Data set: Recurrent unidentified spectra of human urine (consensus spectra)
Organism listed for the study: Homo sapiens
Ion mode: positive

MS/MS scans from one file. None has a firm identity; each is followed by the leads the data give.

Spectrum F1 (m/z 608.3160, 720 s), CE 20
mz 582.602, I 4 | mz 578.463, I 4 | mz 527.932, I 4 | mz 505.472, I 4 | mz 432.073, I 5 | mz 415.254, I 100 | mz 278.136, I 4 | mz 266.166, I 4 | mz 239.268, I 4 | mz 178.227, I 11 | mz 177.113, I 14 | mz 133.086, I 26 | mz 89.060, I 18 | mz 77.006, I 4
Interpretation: Ion C24H50NO16+, likely [M+NH4]+ of C24H46O16; structure open. Class: Organooxygen compounds.
Annotated peaks: 89.060 C4H9O2+ | 133.086 C6H13O3+ | 177.113 C8H17O4+ | 415.254 C18H39O10+
Chance of each structure for C24H46O16 [M+NH4]+: O=C(O)C1OC(OCCOCCOCCOCCOCCOCCOCCOCCOCCO)C(O)C(O)C1O (in silico), p=18% | other, p=82%

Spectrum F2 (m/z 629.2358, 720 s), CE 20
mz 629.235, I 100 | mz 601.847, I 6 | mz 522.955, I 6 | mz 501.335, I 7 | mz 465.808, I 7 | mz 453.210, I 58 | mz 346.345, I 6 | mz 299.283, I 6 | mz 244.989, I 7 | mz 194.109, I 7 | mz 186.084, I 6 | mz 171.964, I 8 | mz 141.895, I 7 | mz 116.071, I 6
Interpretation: Fragments with one fitting formula: 116.071 C5H10NO2+. No confident formula. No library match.

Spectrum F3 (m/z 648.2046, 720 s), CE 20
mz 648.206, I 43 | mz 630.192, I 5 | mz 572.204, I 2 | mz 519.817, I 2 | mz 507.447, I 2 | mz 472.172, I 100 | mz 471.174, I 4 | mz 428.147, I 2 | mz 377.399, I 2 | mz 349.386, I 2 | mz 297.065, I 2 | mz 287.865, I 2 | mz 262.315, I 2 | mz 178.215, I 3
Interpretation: Neutral losses: C6H8O6 to 472.172. Candidate ion formulas, none certain: C29H34N3O14+, score 0.51. The first would be C29H33N3O14 as [M+H]+. If C29H34N3O14+: fragment formulas: 630.192 C29H32N3O13+, 472.172 C23H26N3O8+. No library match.

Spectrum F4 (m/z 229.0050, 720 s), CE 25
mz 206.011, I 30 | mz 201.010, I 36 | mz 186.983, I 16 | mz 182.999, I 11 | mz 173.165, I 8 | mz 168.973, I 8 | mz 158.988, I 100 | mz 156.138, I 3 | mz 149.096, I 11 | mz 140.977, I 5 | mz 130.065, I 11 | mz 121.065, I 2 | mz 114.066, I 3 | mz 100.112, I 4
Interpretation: Neutral losses: CO to 201.010, CH2O2 to 182.999. No confident formula. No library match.

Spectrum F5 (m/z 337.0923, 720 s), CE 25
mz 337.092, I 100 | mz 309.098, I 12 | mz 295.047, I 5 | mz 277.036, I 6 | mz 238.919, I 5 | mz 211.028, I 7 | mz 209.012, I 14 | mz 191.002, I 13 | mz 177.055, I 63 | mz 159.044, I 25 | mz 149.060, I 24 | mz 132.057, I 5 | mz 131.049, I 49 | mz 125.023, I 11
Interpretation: Ion C16H17O8+, likely [M+H]+ of C16H16O8; structure open.
Annotated peaks: 125.023 C6H5O3+ | 131.049 C9H7O+ | 149.060 C9H9O2+ | 159.044 C10H7O2+ | 177.055 C10H9O3+ | 309.098 C15H17O7+ | 337.092 precursor

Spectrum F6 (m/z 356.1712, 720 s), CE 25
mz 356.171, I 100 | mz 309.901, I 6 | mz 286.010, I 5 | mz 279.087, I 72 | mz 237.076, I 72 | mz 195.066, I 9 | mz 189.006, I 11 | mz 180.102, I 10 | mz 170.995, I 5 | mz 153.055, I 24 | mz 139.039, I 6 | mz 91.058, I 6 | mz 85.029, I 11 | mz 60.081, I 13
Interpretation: Ion C17H26NO7+, likely [M+H]+ of C17H25NO7; structure open.
Annotated peaks: 60.081 C3H10N+ | 85.029 C4H5O2+ | 139.039 C7H7O3+ | 153.055 C8H9O3+ | 180.102 C10H14NO2+ | 195.066 C10H11O4+ | 237.076 C12H13O5+ | 279.087 C14H15O6+ | 356.171 precursor

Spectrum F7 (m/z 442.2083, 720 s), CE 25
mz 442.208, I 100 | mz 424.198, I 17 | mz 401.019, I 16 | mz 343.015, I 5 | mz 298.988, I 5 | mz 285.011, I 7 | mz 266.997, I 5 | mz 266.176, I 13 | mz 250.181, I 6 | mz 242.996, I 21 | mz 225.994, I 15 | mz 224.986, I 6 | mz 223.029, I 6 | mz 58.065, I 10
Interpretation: Neutral losses: H2O to 424.198, C6H8O6 to 266.176. Fragments with one fitting formula: 58.065 C3H8N+. No confident formula. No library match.

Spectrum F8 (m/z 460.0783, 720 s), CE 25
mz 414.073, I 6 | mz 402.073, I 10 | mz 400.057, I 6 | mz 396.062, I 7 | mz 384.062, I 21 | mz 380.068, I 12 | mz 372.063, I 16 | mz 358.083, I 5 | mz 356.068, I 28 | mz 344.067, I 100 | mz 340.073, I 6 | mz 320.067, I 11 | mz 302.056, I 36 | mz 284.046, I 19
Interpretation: Neutral losses: C6H8O6 to 284.046. Candidate ion formulas, none certain: C23H14N3O8+, score 0.89. The first would be C23H13N3O8 as [M+H]+. If C23H14N3O8+: peaks explained: 414.073 C22H12N3O6+, 402.073 C21H12N3O6+, 358.083 C20H12N3O4+, 344.067 C19H10N3O4+, 320.067 C17H10N3O4+. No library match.
